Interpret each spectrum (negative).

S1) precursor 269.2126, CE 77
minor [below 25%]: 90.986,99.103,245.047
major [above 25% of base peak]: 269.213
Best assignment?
Best ion formula, uncertain: C16H29O3-. tR 514 s.

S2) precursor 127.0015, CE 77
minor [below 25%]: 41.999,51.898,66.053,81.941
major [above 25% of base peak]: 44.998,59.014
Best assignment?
Reads as salt cluster ion (C3H4O4Na-). (p = 0.97). tR 515 s.

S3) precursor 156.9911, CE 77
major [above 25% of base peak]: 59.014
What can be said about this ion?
Mass differences fit H3PO4 to 59.014. tR 517 s.

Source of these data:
Organism or sample type: Escherichia coli
Acquired on: Thermo Orbitrap Exploris 240
Preparation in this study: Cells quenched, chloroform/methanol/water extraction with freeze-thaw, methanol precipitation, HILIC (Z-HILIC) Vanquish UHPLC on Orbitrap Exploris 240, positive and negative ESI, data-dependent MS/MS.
Dose: 4x MIC
Time: 4 h
Material: bacterial cell pellet
Strain: clinical isolate
Study: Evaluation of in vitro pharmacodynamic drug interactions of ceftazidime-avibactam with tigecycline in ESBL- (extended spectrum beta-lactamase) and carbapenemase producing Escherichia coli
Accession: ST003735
